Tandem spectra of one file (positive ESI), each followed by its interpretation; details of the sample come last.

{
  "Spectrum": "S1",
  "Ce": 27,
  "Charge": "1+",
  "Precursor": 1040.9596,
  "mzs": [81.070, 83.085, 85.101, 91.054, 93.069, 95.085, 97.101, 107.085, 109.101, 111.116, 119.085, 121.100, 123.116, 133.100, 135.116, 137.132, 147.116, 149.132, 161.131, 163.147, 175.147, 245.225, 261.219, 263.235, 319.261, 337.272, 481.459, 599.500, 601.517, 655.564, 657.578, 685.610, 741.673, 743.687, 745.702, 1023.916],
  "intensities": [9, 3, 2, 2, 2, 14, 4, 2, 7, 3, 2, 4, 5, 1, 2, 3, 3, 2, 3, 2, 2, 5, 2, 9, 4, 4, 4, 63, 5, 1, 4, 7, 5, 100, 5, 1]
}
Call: Tentative composition C67H126NO6+. RT 16.4 min.
Peak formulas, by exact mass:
  745.702 C49H93O4+
  743.687 C49H91O4+
  741.673 C49H89O4+
  685.610 C45H81O4+
  601.517 C39H69O4+
  599.500 C39H67O4+
  263.235 C18H31O+
  245.225 C18H29+
  123.116 C9H15+
  121.100 C9H13+
  109.101 C8H13+
  95.085 C7H11+
  81.070 C6H9+

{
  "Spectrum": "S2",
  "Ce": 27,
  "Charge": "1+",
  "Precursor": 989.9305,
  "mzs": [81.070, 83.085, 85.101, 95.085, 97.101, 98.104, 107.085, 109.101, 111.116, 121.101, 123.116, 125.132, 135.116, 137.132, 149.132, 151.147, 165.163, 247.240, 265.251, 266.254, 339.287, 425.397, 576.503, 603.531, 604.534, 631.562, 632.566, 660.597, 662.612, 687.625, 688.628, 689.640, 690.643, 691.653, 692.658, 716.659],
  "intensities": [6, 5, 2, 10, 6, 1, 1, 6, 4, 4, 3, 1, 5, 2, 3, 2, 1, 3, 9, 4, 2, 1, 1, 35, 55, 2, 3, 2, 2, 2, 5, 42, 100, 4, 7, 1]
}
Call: Tentative composition C62H121N2O6+. This ion alone may not settle the call. (p = 0.80). RT 16.3 min.
Peak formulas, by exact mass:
  692.658 C44H86NO4+
  265.251 C18H33O+
  135.116 C10H15+
  121.101 C9H13+
  109.101 C8H13+
  97.101 C7H13+
  95.085 C7H11+
  83.085 C6H11+
  81.070 C6H9+

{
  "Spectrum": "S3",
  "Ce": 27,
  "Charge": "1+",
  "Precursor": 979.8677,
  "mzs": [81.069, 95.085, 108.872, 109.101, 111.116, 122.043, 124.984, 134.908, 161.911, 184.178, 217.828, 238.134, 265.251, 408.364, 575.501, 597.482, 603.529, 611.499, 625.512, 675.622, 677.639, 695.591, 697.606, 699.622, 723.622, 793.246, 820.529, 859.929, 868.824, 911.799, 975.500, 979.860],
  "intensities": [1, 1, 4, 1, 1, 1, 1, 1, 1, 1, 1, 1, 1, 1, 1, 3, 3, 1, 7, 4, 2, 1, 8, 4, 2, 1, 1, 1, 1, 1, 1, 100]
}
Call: Ion C62H116NaO6+, likely [M+Na]+ of C62H116O6; structure open. (p = 0.83). RT 16.2 min.
Peak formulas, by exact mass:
  979.860 C62H116NaO6+ precursor
  911.799 C57H108NaO6+
  723.622 C46H84NaO4+
  695.591 C44H80NaO4+
  625.512 C39H70NaO4+
  611.499 C38H68NaO4+
  597.482 C37H66NaO4+
  124.984 C3H2NaO4+
  111.116 C8H15+
  109.101 C8H13+
  95.085 C7H11+
  81.069 C6H9+

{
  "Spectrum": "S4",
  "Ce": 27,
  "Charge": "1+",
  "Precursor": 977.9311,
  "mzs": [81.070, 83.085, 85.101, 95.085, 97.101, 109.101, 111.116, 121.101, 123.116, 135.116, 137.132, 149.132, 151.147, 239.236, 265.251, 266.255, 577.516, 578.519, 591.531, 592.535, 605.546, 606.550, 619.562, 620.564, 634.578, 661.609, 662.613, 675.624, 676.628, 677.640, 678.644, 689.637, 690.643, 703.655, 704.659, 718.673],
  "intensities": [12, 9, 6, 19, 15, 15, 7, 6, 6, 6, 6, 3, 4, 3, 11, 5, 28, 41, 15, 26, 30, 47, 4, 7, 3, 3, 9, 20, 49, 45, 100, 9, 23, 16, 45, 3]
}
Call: Tentative composition C61H121N2O6+. This ion alone may not settle the call. (p = 0.83). RT 16.4 min.
Peak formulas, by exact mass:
  677.640 C44H85O4+
  265.251 C18H33O+
  137.132 C10H17+
  135.116 C10H15+
  123.116 C9H15+
  121.101 C9H13+
  111.116 C8H15+
  109.101 C8H13+
  97.101 C7H13+
  95.085 C7H11+
  85.101 C6H13+
  83.085 C6H11+
  81.070 C6H9+

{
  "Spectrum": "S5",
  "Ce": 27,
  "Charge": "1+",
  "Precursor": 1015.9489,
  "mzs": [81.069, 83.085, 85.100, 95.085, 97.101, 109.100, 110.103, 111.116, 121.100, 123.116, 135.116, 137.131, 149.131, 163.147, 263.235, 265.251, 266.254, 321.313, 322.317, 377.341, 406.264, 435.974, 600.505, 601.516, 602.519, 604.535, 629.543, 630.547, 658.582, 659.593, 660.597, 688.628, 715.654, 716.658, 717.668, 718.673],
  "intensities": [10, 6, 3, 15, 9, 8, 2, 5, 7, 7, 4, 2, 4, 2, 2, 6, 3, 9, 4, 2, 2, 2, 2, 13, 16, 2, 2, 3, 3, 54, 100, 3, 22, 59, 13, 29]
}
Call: The ion is C65H124NO6+. Likely class: Glycerolipids. The selected precursor is its M+1 isotope peak. (p = 0.96). RT 16.2 min.

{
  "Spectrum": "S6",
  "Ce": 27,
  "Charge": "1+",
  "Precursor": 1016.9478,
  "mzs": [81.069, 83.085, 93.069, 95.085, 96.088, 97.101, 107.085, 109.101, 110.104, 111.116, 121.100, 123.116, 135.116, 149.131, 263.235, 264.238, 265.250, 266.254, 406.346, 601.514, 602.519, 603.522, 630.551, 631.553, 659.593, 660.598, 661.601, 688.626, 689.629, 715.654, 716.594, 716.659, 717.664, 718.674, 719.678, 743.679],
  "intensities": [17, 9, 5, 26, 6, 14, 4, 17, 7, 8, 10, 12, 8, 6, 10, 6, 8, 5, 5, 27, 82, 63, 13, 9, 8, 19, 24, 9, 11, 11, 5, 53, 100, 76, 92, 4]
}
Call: Tentative composition C65H124NO6+. The selected precursor is its M+2 isotope peak. (p = 0.81). RT 16.3 min.

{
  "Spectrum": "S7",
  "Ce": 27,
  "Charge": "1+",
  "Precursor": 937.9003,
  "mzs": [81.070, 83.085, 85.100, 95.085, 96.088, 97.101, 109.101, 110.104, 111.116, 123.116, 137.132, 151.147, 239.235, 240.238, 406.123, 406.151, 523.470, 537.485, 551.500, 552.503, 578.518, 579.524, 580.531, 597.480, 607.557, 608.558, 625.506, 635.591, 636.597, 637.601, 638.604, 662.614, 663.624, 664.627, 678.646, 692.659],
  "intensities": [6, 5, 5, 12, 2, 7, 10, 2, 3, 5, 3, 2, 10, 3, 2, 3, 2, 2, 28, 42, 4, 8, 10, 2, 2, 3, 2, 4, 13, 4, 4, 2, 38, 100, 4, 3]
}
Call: Tentative composition C58H117N2O6+. This ion alone may not settle the call. (p = 0.75). RT 16.4 min.
Peak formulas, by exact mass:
  663.624 C43H83O4+
  635.591 C41H79O4+
  580.531 C36H70NO4+
  551.500 C35H67O4+
  239.235 C16H31O+
  123.116 C9H15+
  109.101 C8H13+
  97.101 C7H13+
  95.085 C7H11+
  85.100 C6H13+
  83.085 C6H11+
  81.070 C6H9+

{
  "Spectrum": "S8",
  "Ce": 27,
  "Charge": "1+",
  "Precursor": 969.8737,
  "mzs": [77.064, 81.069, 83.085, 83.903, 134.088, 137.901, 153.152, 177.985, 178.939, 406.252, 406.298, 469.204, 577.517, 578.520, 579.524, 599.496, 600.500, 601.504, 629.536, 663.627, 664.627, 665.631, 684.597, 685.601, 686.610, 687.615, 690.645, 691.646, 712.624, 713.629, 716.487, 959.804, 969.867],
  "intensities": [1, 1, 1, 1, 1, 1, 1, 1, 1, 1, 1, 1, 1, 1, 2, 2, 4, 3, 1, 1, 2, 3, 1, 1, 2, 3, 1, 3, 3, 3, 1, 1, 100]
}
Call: Tentative composition C61H116NaO6+. The selected precursor is its M+2 isotope peak. RT 16.3 min.

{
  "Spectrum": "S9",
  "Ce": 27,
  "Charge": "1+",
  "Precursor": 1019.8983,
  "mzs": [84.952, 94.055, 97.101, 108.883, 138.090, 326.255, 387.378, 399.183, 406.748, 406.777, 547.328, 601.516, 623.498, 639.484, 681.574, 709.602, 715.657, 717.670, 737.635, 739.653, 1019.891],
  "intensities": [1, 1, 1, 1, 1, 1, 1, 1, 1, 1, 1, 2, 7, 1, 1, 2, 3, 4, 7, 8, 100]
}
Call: Tentative composition C65H120NaO6+. RT 16.3 min.
Peak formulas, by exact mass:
  1019.891 C65H120NaO6+ precursor
  709.602 C45H82NaO4+
  623.498 C39H68NaO4+
  97.101 C7H13+

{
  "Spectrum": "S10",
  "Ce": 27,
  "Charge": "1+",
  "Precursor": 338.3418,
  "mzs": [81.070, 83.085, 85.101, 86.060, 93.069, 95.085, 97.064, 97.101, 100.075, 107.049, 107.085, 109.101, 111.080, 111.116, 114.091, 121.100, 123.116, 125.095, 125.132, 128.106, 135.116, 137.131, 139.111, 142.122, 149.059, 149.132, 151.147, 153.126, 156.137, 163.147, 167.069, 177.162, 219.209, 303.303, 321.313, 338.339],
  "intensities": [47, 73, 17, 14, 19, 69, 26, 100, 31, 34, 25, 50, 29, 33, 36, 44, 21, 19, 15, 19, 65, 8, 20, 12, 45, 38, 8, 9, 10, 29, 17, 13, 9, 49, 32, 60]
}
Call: Ion C22H44NO+, likely [M+H]+ of C22H43NO; structure open. Likely class: Fatty Acyls. (p = 0.97). RT 16.2 min.
Peak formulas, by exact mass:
  338.339 C22H44NO+ precursor
  321.313 C22H41O+
  303.303 C22H39+
  177.162 C13H21+
  163.147 C12H19+
  156.137 C9H18NO+
  153.126 C10H17O+
  151.147 C11H19+
  149.132 C11H17+
  142.122 C8H16NO+
  139.111 C9H15O+
  137.131 C10H17+
  135.116 C10H15+
  128.106 C7H14NO+
  125.132 C9H17+
  125.095 C8H13O+
  123.116 C9H15+
  121.100 C9H13+
  114.091 C6H12NO+
  111.116 C8H15+
  111.080 C7H11O+
  109.101 C8H13+
  107.085 C8H11+
  100.075 C5H10NO+
  97.101 C7H13+
  97.064 C6H9O+
  95.085 C7H11+
  93.069 C7H9+
  86.060 C4H8NO+
  85.101 C6H13+
  83.085 C6H11+
  81.070 C6H9+

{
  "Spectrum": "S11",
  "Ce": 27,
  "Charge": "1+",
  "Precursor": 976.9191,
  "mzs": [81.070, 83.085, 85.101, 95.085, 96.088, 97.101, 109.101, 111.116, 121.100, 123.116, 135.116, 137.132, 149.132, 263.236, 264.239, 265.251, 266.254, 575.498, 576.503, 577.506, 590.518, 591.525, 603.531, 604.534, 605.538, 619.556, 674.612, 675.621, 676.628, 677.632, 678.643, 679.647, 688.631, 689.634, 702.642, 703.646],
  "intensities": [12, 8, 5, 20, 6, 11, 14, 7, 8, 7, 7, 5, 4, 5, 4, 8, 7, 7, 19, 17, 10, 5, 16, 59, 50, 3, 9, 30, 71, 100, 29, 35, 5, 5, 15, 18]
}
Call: The ion is C62H120NO6+. Likely class: Glycerolipids. The selected precursor is its M+2 isotope peak. (p = 0.92). RT 16.1 min.

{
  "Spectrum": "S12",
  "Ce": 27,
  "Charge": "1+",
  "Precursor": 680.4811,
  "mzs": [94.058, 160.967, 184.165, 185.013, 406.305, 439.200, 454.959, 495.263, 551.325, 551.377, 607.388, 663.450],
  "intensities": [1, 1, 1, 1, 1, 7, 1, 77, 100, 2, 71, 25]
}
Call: [M+NH4]+ of C42H63O4P; probably Tris(2,4-di-tert-butylphenyl)phosphate, CC(C)(C)c1ccc(OP(=O)(Oc2ccc(C(C)(C)C)cc2C(C)(C)C)Oc2ccc(C(C)(C)C)cc2C(C)(C)C)c(C(C)(C)C)c1 or a near isomer. Likely class: Organic phosphoric acids and derivatives. (p = 0.75). RT 16.2 min.
Peak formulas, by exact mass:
  663.450 C42H64O4P+
  607.388 C38H56O4P+
  551.325 C34H48O4P+
  495.263 C30H40O4P+
  439.200 C26H32O4P+
Possible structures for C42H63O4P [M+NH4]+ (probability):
  Tris(2,4-di-tert-butylphenyl)phosphate, CC(C)(C)c1ccc(OP(=O)(Oc2ccc(C(C)(C)C)cc2C(C)(C)C)Oc2ccc(C(C)(C)C)cc2C(C)(C)C)c(C(C)(C)C)c1, p=40%
  tris(3,5-ditert-butylphenyl) phosphate, CC(C)(C)c1cc(OP(=O)(Oc2cc(C(C)(C)C)cc(C(C)(C)C)c2)Oc2cc(C(C)(C)C)cc(C(C)(C)C)c2)cc(C(C)(C)C)c1, p=4%
  other, p=56%

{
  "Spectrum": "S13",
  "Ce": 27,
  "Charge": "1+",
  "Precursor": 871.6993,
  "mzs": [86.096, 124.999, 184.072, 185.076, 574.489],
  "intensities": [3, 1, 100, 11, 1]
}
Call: [M+H]+ of PC 42:2, C50H96NO8P. The selected precursor is its M+1 isotope peak. (p = 0.92). RT 16.2 min.

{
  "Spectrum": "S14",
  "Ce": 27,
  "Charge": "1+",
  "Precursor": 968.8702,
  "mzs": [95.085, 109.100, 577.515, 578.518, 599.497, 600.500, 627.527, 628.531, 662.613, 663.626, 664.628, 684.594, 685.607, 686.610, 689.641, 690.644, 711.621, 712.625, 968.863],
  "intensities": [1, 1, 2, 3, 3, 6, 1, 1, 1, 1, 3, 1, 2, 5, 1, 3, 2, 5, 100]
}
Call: Tentative composition C60H115NNaO6+. This ion alone may not settle the call. (p = 0.61). RT 16.3 min.
Peak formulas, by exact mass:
  968.863 C60H115NNaO6+ precursor
  711.621 C45H84NaO4+
  690.644 C46H85NNaO+
  686.610 C44H80NO4+
  664.628 C44H83NNaO+
  662.613 C44H81NNaO+
  627.527 C39H72NaO4+
  599.497 C37H68NaO4+
  109.100 C8H13+
  95.085 C7H11+

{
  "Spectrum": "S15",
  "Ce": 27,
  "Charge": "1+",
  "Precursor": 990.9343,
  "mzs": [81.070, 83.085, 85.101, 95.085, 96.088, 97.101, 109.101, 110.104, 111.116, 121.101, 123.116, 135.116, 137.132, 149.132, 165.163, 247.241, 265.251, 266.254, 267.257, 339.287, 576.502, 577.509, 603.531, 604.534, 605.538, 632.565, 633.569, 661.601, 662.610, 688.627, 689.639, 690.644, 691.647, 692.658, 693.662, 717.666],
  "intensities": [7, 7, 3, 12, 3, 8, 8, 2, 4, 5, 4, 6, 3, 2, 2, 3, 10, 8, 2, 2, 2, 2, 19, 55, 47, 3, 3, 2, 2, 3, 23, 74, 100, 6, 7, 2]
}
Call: Tentative composition C63H122NO6+. The selected precursor is its M+2 isotope peak. (p = 0.76). RT 16.3 min.

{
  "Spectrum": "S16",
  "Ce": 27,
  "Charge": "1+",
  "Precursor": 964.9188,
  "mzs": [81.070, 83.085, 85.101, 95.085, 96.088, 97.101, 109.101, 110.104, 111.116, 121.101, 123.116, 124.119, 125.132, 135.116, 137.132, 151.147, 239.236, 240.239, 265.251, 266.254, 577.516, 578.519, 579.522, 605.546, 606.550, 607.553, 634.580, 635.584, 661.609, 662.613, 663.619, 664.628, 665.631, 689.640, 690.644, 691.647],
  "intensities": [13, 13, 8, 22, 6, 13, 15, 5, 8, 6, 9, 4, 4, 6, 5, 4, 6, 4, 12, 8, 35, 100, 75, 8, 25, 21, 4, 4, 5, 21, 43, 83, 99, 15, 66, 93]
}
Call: Tentative composition C61H120NO6+. The selected precursor is its M+2 isotope peak. (p = 0.71). RT 16.3 min.

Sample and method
Species: Helicoverpa armigera
Acquired on: Thermo Fusion Tribrid Orbitrap
Study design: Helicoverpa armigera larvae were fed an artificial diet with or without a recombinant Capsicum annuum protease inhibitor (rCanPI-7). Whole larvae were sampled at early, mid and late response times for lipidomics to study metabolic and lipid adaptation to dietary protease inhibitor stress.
Sample: treatment: artificial diet with rCanPI-7 protease inhibitor; method: positive mode; time: mid response (12-24 h); material: whole larvae; medium: artificial diet
Study: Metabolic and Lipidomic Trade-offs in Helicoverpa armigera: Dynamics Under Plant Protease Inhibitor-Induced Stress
